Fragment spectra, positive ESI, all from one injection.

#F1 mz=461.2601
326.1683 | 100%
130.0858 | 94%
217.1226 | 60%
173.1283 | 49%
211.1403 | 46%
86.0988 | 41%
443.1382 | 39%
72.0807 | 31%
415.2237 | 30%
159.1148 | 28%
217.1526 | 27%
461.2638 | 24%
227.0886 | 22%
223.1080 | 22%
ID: By mass alone: 72.0807 C4H10N+. Formula candidates: C20H37N4O8+ 0.08. Observed at 465 s.

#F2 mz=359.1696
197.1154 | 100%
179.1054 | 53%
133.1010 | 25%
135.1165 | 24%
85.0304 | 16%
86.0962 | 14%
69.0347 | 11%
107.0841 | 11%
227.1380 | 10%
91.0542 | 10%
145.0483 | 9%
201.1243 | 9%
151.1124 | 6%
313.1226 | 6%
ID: Mass differences fit C6H12O6 to 179.1054. By mass alone: 151.1124 C10H15O+, 135.1165 C10H15+, 133.1010 C10H13+, 91.0542 C7H7+, 86.0962 C5H12N+, 69.0347 C4H5O+. Observed at 450 s.

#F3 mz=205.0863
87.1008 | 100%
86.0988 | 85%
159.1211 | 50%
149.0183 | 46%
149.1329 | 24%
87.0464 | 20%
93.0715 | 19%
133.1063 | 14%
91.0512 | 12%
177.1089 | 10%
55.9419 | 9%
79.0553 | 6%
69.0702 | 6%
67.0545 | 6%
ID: By mass alone: 79.0553 C6H7+, 69.0702 C5H9+, 67.0545 C5H7+. Observed at 483 s.

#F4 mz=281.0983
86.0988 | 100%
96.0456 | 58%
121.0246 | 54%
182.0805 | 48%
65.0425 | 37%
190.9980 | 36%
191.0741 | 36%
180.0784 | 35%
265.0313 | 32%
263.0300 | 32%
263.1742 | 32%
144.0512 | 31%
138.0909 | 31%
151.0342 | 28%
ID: By mass alone: 96.0456 C5H6NO+. Observed at 446 s.

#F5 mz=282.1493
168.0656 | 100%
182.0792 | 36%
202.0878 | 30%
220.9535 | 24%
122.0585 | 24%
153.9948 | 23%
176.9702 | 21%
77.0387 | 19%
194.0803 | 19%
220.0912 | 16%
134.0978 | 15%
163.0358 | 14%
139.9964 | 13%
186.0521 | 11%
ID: By mass alone: 134.0978 C9H12N+, 77.0387 C6H5+. Observed at 453 s.

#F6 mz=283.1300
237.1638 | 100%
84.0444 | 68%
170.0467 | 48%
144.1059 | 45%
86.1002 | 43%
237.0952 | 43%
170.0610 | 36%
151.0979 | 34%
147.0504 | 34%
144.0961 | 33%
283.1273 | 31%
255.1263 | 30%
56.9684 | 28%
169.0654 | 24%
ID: By mass alone: 84.0444 C4H6NO+. Possible markers: 84.0444 (glutamate or glutamine fragment). Observed at 480 s.

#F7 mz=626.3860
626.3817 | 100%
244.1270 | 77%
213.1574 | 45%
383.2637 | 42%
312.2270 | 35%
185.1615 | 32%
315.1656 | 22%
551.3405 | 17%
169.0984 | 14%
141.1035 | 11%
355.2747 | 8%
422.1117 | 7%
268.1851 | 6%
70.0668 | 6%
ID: By mass alone: 141.1035 C7H13N2O+. Observed at 488 s.

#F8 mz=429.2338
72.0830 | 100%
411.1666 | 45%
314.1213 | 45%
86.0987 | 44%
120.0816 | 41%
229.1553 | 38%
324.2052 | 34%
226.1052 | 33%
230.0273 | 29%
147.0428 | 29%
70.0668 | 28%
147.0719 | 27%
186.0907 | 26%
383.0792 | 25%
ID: By mass alone: 120.0816 C8H10N+. Possible markers: 120.0816 (phenylalanine immonium). Observed at 451 s.

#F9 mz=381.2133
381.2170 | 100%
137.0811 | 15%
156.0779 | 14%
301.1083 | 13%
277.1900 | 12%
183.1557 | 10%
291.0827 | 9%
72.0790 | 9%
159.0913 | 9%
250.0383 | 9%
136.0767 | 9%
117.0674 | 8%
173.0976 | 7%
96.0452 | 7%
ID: By mass alone: 159.0913 C10H11N2+, 136.0767 C8H10NO+, 96.0452 C5H6NO+. Possible markers: 159.0913 (tryptophan immonium), 136.0767 (tyrosine immonium). Observed at 463 s.

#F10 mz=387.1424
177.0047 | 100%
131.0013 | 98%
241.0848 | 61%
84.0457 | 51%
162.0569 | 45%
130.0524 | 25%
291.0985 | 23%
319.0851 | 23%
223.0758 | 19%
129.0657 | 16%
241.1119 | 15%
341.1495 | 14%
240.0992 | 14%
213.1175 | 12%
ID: Mass differences fit C6H10O4 to 241.0848. By mass alone: 129.0657 C5H9N2O2+. Observed at 475 s.

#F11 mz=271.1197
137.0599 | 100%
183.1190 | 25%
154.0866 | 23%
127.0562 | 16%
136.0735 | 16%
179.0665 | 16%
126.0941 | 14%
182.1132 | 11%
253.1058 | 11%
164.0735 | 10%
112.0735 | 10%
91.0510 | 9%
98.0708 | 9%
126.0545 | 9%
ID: By mass alone: 98.0708 C4H8N3+. Formula candidates: C14H15N4O2+ 0.11. Observed at 447 s.

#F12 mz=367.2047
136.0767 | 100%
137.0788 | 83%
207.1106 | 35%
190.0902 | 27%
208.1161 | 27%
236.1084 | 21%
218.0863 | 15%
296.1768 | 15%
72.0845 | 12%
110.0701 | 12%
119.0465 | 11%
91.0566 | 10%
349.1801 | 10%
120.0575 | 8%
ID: Tentatively Ala-Tyr-Leu, CC(C)CC(NC(=O)C(Cc1ccc(O)cc1)NC(=O)C(C)N)C(=O)O or a related isomer (C18H27N3O5, [M+H]+). The selected precursor is its M+1 isotope peak. Observed at 489 s.

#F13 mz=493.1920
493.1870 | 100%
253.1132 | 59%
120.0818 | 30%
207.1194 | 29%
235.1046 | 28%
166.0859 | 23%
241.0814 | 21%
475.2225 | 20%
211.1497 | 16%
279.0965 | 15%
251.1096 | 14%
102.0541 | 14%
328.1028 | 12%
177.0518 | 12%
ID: By mass alone: 120.0818 C8H10N+, 102.0541 C4H8NO2+. Possible markers: 120.0818 (phenylalanine immonium). Observed at 477 s.

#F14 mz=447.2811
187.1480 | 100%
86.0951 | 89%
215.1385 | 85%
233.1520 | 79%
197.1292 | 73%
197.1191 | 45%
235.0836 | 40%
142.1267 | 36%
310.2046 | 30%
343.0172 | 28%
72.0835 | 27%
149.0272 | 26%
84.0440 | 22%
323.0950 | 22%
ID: By mass alone: 84.0440 C4H6NO+. Possible markers: 84.0440 (glutamate or glutamine fragment). Observed at 450 s.

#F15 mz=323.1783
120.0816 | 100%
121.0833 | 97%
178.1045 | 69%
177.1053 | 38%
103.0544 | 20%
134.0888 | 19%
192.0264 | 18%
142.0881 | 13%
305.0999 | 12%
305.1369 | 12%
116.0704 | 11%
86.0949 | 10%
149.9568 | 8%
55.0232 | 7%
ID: Ion formula probably C16H24N3O4+. The selected precursor is its M+1 isotope peak. Observed at 468 s.

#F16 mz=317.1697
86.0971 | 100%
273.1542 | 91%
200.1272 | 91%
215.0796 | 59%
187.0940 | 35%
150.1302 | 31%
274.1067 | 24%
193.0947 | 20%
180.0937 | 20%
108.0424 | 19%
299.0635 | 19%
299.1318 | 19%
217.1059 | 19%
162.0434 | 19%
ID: By mass alone: 86.0971 C5H12N+. Possible markers: 86.0971 (leucine or isoleucine immonium). Observed at 468 s.

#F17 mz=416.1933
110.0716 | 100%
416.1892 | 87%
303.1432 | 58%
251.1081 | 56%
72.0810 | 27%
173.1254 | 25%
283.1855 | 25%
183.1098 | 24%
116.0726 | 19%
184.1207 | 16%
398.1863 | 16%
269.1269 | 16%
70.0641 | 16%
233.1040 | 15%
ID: By mass alone: 72.0810 C4H10N+. Observed at 453 s.

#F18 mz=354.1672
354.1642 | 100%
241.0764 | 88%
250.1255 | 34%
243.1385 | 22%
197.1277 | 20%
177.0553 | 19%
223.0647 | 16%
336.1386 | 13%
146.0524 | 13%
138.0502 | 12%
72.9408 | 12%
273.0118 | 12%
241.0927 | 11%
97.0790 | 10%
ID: Ion formula probably C16H24N3O6+. This ion alone may not settle the call. Observed at 458 s.

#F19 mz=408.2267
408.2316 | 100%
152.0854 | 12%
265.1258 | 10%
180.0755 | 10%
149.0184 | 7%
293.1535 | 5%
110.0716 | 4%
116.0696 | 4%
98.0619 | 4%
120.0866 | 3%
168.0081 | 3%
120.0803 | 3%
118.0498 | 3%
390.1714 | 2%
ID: By mass alone: 120.0803 C8H10N+, 118.0498 C4H8NO3+. Possible markers: 120.0803 (phenylalanine immonium). Observed at 479 s.

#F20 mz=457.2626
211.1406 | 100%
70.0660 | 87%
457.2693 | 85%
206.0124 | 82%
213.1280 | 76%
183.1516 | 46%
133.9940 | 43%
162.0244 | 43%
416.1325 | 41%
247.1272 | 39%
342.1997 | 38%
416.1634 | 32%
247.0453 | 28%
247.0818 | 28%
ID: By mass alone: 70.0660 C4H8N+. Possible markers: 70.0660 (proline immonium). Observed at 472 s.

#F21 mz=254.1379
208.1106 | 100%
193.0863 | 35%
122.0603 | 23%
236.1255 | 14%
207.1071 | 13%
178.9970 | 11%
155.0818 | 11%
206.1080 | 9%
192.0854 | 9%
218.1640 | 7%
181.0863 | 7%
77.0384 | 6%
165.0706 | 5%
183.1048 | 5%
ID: Ion formula probably C13H20NO4+. Observed at 456 s.
Assigned peaks: 208.1106 C12H16O3+•; 193.0863 C11H13O3+ (loss of C2H7NO); 181.0863 C10H13O3+ (loss of C3H7NO); 165.0706 C13H9+ (loss of H11NO4); 122.0603 C7H8NO+; 77.0384 C6H5+

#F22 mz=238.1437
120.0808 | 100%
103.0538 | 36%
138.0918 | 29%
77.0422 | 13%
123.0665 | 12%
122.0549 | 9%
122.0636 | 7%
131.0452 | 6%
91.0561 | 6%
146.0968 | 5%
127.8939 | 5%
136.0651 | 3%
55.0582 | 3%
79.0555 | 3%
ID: Formula candidates: C13H20NO3+ 0.58. Top candidate: [M+H]+ of C13H19NO3. If C13H20NO3+: fragment formulas: 146.0968 C10H12N+, 138.0918 C8H12NO+, 120.0808 C8H10N+, 103.0538 C8H7+. Observed at 455 s.

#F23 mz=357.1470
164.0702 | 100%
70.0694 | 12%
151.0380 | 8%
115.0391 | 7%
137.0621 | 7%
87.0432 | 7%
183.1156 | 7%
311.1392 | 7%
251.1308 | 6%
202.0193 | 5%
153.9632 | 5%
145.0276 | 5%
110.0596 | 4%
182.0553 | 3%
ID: By mass alone: 115.0391 C5H7O3+, 87.0432 C4H7O2+. Observed at 465 s.

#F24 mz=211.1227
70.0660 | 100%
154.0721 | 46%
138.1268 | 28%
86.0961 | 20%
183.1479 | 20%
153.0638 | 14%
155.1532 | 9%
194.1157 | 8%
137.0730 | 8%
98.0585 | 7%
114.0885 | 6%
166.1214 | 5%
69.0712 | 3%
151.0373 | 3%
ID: Ion formula probably C14H15N2+. Observed at 465 s.

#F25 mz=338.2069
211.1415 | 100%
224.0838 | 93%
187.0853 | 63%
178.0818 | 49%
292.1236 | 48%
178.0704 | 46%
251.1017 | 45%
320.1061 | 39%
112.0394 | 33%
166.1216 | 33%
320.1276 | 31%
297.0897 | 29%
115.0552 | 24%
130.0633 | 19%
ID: By mass alone: 115.0552 C9H7+, 112.0394 C5H6NO2+. Observed at 471 s.

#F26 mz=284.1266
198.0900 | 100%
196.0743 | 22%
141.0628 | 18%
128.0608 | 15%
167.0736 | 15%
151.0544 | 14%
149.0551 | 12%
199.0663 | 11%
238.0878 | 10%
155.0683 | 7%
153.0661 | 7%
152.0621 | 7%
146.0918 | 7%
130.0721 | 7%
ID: By mass alone: 146.0918 C5H12N3O2+. Formula candidates: C9H22N3O5S+ 0.24. Observed at 479 s.

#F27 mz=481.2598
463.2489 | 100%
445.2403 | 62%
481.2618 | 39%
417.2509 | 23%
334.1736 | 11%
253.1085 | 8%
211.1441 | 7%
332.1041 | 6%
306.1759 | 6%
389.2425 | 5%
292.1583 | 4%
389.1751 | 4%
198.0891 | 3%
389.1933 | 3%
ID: Mass differences fit H2O to 463.2489, 2 H2O to 445.2403. Observed at 474 s.

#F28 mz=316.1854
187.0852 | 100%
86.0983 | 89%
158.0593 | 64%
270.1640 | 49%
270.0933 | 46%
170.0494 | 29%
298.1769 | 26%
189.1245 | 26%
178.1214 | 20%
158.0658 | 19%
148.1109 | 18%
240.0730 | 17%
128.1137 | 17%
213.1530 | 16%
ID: Mass differences fit H2O to 298.1769. Observed at 481 s.

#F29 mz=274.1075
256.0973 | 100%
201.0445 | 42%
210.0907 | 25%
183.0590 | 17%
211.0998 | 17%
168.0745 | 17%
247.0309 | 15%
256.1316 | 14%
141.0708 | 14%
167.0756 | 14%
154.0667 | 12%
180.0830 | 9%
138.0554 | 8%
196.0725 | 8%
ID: C15H16NO4+; most likely C15H15NO4 as [M+H]+. No structure assigned. Observed at 463 s.
Assigned peaks: 256.0973 C15H14NO3+ (loss of H2O); 211.0998 C14H13NO+•; 210.0907 C14H12NO+ (loss of CH2O2 + H2O); 141.0708 C11H9+; 138.0554 C7H8NO2+

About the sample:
Source given for the study: vinegar
MS platform: Agilent 5977B,  TripleTOF5600
Material: commercial vinegar
Dataset: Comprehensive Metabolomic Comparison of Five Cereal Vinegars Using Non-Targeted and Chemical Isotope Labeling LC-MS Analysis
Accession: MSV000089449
